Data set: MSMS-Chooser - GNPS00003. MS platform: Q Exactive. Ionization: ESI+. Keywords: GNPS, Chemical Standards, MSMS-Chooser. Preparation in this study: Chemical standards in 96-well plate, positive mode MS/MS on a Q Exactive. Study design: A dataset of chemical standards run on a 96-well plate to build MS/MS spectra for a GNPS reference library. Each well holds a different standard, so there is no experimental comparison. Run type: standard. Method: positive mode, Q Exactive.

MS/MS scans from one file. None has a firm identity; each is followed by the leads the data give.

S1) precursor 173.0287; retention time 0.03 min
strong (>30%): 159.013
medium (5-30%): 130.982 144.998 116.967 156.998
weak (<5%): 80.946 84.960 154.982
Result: Reads as magnesium adduct ion (MgC4H6N4ONa+). Estimated probability 0.83.

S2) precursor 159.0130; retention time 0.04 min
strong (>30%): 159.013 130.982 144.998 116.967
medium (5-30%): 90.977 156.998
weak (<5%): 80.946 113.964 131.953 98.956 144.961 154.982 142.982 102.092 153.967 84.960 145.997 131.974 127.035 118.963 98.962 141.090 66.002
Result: Reads as inorganic or metal-containing ion. Estimated probability 0.80.

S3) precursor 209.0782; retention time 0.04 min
strong (>30%): 209.079 [C9H14NaO4+ (precursor)]
medium (5-30%): 149.096 121.063 [C6H10NaO+ (C3H4O3 lost)]
weak (<5%): 191.068 [C9H12NaO3+ (H2O lost)] 84.960 135.081 [C9H11O+ (H3NaO3 lost)] 153.091 113.060 [C6H9O2+ (C3H5NaO2 lost)] 121.102 125.096 [C8H13O+ (CHNaO3 lost)] 149.059 117.129 109.065 [C7H9O+ (C2H5NaO3 lost)] 52.080
Result: Ion formula C9H14NaO4+; adduct and structure open. Possibly formed in the source. Estimated probability 0.90.

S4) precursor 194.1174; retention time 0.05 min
strong (>30%): 194.118 [C11H16NO2+ (precursor)] 135.044 [C8H7O2+ (C3H9N lost)]
medium (5-30%): 84.960 58.066 [C3H8N+ (C8H8O2 lost)]
weak (<5%): 102.971 107.049 95.050
Result: Tentatively (4-carboxyphenyl)methyl-trimethylazanium, C[N+](C)(C)Cc1ccc(C(=O)O)cc1 (C11H16NO2, [M]+). Estimated probability 0.53.
Ranked candidates for C11H16NO2 [M]+: 53% (4-carboxyphenyl)methyl-trimethylazanium, C[N+](C)(C)Cc1ccc(C(=O)O)cc1; 5% (3-carboxyphenyl)methyl-trimethylazanium, C[N+](C)(C)Cc1cccc(C(=O)O)c1; 42% something else

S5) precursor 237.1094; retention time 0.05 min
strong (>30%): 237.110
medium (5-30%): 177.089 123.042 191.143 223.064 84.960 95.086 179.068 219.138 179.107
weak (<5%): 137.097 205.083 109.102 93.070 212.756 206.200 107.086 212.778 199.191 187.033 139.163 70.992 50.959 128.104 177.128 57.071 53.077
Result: Precursor loses CH4O to 205.083, C2H4O2 to 177.089. Fragments with one fitting formula: 137.097 C9H13O+, 109.102 C8H13+, 107.086 C8H11+, 95.086 C7H11+, 93.070 C7H9+. Formula: undetermined. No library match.

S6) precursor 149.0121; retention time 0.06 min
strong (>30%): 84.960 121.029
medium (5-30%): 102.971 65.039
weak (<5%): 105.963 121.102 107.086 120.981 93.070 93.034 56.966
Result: Precursor loses C2H6O to 102.971. Formula: undetermined. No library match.

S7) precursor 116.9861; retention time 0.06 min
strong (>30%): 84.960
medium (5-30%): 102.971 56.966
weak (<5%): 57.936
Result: Reads as inorganic or metal-containing ion. Estimated probability 0.80.

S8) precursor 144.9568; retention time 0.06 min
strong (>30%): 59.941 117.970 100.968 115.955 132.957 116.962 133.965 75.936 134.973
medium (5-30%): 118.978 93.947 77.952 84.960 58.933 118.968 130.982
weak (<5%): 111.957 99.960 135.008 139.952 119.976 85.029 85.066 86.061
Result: Reads as inorganic or metal-containing ion. Estimated probability 0.80.

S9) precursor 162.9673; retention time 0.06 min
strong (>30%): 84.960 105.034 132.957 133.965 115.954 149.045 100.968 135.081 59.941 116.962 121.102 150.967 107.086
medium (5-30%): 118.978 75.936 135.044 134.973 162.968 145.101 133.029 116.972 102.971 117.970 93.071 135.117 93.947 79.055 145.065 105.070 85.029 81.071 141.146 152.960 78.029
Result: Reads as inorganic or metal-containing ion. Estimated probability 0.80.

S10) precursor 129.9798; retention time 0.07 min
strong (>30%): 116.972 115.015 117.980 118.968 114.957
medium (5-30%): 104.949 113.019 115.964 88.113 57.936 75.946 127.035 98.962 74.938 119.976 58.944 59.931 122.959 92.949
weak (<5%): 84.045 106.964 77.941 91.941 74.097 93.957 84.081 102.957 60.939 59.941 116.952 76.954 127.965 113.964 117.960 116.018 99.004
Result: Reads as inorganic or metal-containing ion. Estimated probability 0.80.

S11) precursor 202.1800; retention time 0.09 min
strong (>30%): 202.180 [C11H24NO2+ (precursor)] 102.092 [C5H12NO+ (C6H12O lost)]
medium (5-30%): 62.061 [C2H8NO+ (C9H16O lost)] 84.960 163.035
weak (<5%): 175.028 120.998 123.117 [C9H15+ (C2H9NO2 lost)] 146.118 [C7H16NO2+ (C4H8 lost)] 85.065 [C5H9O+ (C6H15NO lost)] 189.016 65.055
Result: Likely 4-Hydroxy-1-(2-hydroxyethyl)-2,2,6,6-tetramethylpiperidine, CC1(C)CC(O)CC(C)(C)N1CCO (C11H23NO2, [M+H]+). Likely class: Piperidines. Estimated probability 0.77.
Ranked candidates for C11H23NO2 [M+H]+: 77% 4-Hydroxy-1-(2-hydroxyethyl)-2,2,6,6-tetramethylpiperidine, CC1(C)CC(O)CC(C)(C)N1CCO; 4% 1-(2-hydroxyethyl)-2,2,5,6-tetramethylpiperidin-4-ol, CC1C(O)CC(C)(C)N(CCO)C1C; 4% 1-(2-hydroxyethyl)-2,2,5,5-tetramethylpiperidin-4-ol, CC1(C)CN(CCO)C(C)(C)CC1O; 15% something else

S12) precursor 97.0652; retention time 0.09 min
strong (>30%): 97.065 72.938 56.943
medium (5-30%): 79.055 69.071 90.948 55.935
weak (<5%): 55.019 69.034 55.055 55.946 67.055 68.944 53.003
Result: Precursor loses H2O to 79.055, CO to 69.071. Fragments with one fitting formula: 79.055 C6H7+, 69.071 C5H9+, 69.034 C4H5O+. Formula: undetermined. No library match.

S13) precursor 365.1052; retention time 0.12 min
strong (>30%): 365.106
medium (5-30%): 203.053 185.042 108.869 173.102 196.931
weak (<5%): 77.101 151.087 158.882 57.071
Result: Precursor loses C6H10O5 to 203.053, C6H12O6 to 185.042. Fragments with one fitting formula: 151.087 C8H11N2O+. Formula: undetermined. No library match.

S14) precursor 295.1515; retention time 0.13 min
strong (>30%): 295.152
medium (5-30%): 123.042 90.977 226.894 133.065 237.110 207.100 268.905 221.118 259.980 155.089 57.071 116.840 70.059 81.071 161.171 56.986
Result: Fragments with one fitting formula: 81.071 C6H9+. Formula: undetermined. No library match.

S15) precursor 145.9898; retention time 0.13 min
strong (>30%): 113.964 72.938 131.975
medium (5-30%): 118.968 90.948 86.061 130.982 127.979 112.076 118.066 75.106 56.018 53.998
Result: Reads as inorganic or metal-containing ion. Estimated probability 0.80.

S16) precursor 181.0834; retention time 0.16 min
strong (>30%): 123.042 [C5H8NaO2+ (C3H6O lost)] 181.084 [C8H14NaO3+ (precursor)]
medium (5-30%): 84.960 159.013 123.081 [C8H11O+ (H3NaO2 lost)] 149.023 121.102
weak (<5%): 135.080 139.076 102.971 163.039 158.017 111.081 167.067 175.048 79.890
Result: Tentative composition C8H14NaO3+. Estimated probability 0.87.
Ranked candidates for C8H14O3 [M+Na]+: 27% 1-hydroxypropyl 2-methylbut-2-enoate, CC=C(C)C(=O)OC(O)CC; 9% 4-hydroxy-4-methylheptane-2,6-dione, CC(=O)CC(C)(O)CC(C)=O; 7% 1-hydroxypropyl 3-methylbut-2-enoate, CCC(O)OC(=O)C=C(C)C; 6% 6-hydroxy-6-methylheptane-2,4-dione, CC(=O)CC(=O)CC(C)(C)O; 51% something else
